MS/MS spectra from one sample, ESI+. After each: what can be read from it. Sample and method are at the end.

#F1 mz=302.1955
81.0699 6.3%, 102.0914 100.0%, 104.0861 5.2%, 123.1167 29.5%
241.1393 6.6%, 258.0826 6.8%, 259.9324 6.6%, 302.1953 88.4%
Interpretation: [M+H]+ of C15H27NO5; best candidate, uncertain: CC1(C)CC(OC(=O)CCC(=O)O)CC(C)(C)N1CCO. tR 4.6 min.
Annotated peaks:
81.0699 = C6H9+
102.0914 = C5H12NO+
123.1167 = C9H15+
302.1953 = C15H28NO5+ (precursor)
Chance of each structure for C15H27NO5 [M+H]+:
CC1(C)CC(OC(=O)CCC(=O)O)CC(C)(C)N1CCO: 0.63
CC1(C)CC(O)CC(C)(C)N1CCOC(=O)CCC(=O)O: 0.05
CCON1C(C)(C)CC(OC(=O)CCC(=O)O)CC1(C)C: 0.04
CC(O)N1C(C)(C)CC(OC(=O)CCC(=O)O)CC1(C)C: 0.03
something else: 0.25

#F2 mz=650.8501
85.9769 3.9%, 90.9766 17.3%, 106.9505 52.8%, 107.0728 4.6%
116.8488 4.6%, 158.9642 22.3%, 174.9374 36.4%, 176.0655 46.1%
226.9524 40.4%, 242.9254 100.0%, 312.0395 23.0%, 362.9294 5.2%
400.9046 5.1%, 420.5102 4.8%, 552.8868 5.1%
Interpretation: Reads as inorganic or metal-containing ion. tR 4.6 min.

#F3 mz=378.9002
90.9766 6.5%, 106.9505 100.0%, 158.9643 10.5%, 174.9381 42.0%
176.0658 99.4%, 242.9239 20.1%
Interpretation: Likely salt cluster ion: C5H5O10Na5K+. tR 4.6 min.

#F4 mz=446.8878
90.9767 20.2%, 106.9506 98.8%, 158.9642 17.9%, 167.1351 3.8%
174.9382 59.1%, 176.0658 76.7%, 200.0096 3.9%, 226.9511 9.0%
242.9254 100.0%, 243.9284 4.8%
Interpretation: Reads as inorganic or metal-containing ion. tR 4.6 min.

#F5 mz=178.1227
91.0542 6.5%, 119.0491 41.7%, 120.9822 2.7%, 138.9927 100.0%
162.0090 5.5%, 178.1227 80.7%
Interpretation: Ion formula probably C11H16NO+. tR 4.6 min.

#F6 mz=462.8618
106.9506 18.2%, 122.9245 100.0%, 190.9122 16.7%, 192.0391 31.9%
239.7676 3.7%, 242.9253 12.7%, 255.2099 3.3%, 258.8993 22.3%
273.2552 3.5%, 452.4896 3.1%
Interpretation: Reads as inorganic or metal-containing ion. tR 4.6 min.

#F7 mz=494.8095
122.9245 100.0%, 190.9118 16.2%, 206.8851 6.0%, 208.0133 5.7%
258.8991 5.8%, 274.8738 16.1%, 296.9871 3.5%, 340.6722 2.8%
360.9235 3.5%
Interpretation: Reads as inorganic or metal-containing ion. tR 4.6 min.

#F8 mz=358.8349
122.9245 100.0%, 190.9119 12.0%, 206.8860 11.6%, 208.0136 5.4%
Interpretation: Reads as inorganic or metal-containing ion. tR 4.6 min.

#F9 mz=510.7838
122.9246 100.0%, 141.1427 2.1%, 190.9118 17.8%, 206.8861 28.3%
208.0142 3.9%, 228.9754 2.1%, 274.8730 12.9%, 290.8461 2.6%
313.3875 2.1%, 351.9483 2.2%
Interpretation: Reads as inorganic or metal-containing ion. tR 4.6 min.

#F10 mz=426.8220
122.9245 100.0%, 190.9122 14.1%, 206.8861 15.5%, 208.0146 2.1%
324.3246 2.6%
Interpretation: Reads as inorganic or metal-containing ion. tR 4.6 min.

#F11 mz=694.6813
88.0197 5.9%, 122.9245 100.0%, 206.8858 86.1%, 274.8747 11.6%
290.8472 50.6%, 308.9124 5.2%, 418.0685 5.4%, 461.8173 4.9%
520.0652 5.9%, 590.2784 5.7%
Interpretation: Reads as inorganic or metal-containing ion. tR 4.6 min.

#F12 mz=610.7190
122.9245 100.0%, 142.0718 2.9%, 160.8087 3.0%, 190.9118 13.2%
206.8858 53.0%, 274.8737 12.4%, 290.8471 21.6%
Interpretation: Reads as inorganic or metal-containing ion. tR 4.7 min.

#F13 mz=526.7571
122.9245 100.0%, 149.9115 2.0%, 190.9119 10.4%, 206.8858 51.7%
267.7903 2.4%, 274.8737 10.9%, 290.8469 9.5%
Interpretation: Reads as inorganic or metal-containing ion. tR 4.7 min.

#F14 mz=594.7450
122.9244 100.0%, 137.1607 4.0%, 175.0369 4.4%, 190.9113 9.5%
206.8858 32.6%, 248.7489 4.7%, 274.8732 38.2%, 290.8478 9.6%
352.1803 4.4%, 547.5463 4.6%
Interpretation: Reads as inorganic or metal-containing ion. tR 4.7 min.

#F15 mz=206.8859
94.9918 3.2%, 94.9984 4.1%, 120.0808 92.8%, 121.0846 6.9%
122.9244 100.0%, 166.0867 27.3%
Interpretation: No confident match or formula. tR 4.7 min.

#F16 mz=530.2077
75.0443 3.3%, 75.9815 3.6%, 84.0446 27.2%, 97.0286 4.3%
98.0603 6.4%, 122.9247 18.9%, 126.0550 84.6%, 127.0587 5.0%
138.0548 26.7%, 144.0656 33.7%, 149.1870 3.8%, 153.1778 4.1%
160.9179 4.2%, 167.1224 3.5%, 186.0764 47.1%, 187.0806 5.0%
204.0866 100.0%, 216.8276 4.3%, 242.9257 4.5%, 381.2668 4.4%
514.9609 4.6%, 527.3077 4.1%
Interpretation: Likely formula C20H35NO15 ([M+H]+, ion C20H36NO15+). Class: Organooxygen compounds. tR 4.7 min.
Annotated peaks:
84.0446 = C4H6NO+
97.0286 = C5H5O2+
98.0603 = C5H8NO+
126.0550 = C6H8NO2+
138.0548 = C7H8NO2+
144.0656 = C6H10NO3+
186.0764 = C8H12NO4+
204.0866 = C8H14NO5+
Chance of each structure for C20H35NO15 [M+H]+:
Glycan A-Trisaccharide, CC(=O)NC1C(OC2C(O)C(CO)OC(O)C2OC2OC(C)C(O)C(O)C2O)OC(CO)C(O)C1O: 0.21
globo-H, CC(=O)NC1C(O)OC(CO)C(O)C1OC1OC(CO)C(O)C(O)C1OC1OC(C)C(O)C(O)C1O: 0.10
Glycan Le-X Trisaccharide, CC(=O)NC1C(O)OC(CO)C(OC2OC(CO)C(O)C(O)C2O)C1OC1OC(C)C(O)C(O)C1O: 0.05
Glycan Le-A Trisaccharide, CC(=O)NC1C(O)OC(CO)C(OC2OC(C)C(O)C(O)C2O)C1OC1OC(CO)C(O)C(O)C1O: 0.04
something else: 0.60

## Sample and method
Source: Homo sapiens
Acquired on: Q Exactive
Study design: Sputum methanol extracts from cystic fibrosis patients treated with tobramycin were analysed by HILIC LC-MS/MS to detect tobramycin and its metabolites. Some patients had Aspergillus reads in oxygen experiments and others did not. Each patient has five replicate injections.
Sample: material: sputum; method: HILIC positive DDA Q Exactive; clinical group: cystic fibrosis; extract: methanol, then water/methanol 4:1; treatment: tobramycin; aspergillus reads: present
Title: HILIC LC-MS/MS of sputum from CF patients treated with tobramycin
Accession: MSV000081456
